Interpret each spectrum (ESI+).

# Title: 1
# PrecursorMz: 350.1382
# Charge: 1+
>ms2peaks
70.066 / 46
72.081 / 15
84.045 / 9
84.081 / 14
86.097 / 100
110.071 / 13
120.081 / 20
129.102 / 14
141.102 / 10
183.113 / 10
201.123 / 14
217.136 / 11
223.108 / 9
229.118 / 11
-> Formula candidates: C13H24N3O6S+ (95% of fragment height). Top candidate: [M+H]+ of C13H23N3O6S. Under C13H24N3O6S+: peaks explained: 229.118 C10H17N2O4+, 223.108 C11H15N2O3+, 217.136 C10H21N2OS+, 201.123 C9H17N2O3+, 183.113 C9H15N2O2+, 141.102 C7H13N2O+, 120.081 C8H10N+, 110.071 C5H8N3+, 86.097 C5H12N+, 84.081 C5H10N+, 84.045 C4H6NO+, 72.081 C4H10N+, 70.066 C4H8N+. Elutes at 0.7 min.

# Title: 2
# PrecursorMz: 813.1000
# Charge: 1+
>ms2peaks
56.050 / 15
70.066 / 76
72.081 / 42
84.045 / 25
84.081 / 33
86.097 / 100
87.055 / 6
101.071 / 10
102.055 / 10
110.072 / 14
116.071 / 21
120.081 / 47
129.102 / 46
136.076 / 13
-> Fragments with one fitting formula: 136.076 C8H10NO+, 120.081 C8H10N+, 116.071 C5H10NO2+, 110.072 C5H8N3+, 102.055 C4H8NO2+, 101.071 C4H9N2O+, 87.055 C3H7N2O+, 86.097 C5H12N+, 84.081 C5H10N+, 84.045 C4H6NO+, 72.081 C4H10N+, 70.066 C4H8N+, 56.050 C3H6N+. Possible markers: 120.081 (phenylalanine immonium), 86.097 (leucine or isoleucine immonium), 84.081 (lysine or pipecolate immonium). Elutes at 4.3 min.

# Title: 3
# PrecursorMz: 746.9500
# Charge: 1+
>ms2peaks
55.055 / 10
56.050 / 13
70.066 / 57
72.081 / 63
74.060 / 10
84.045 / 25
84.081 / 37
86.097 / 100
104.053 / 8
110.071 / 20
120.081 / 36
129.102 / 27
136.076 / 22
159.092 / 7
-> Fragments with one fitting formula: 159.092 C10H11N2+, 136.076 C8H10NO+, 120.081 C8H10N+, 110.071 C5H8N3+, 86.097 C5H12N+, 84.081 C5H10N+, 84.045 C4H6NO+, 74.060 C3H8NO+, 72.081 C4H10N+, 70.066 C4H8N+, 56.050 C3H6N+, 55.055 C4H7+. Possible markers: 136.076 (tyrosine immonium), 120.081 (phenylalanine immonium), 110.071 (histidine immonium). Elutes at 4.7 min.

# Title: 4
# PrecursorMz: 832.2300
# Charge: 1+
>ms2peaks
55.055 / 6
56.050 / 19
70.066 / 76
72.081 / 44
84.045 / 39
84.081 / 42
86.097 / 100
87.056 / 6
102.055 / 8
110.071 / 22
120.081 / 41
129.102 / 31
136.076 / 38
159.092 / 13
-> Fragments with one fitting formula: 159.092 C10H11N2+, 136.076 C8H10NO+, 120.081 C8H10N+, 110.071 C5H8N3+, 102.055 C4H8NO2+, 87.056 C3H7N2O+, 86.097 C5H12N+, 84.081 C5H10N+, 84.045 C4H6NO+, 72.081 C4H10N+, 70.066 C4H8N+, 56.050 C3H6N+, 55.055 C4H7+. Possible markers: 136.076 (tyrosine immonium), 120.081 (phenylalanine immonium), 110.071 (histidine immonium). Elutes at 5.2 min.

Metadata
Source: Mus musculus
MS platform: Q Exactive
Method: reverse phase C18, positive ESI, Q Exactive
Extract: methanol-water (1:1)
Dataset: ABX 3D Mouse Plates 1-16
Keywords: 3DMouse
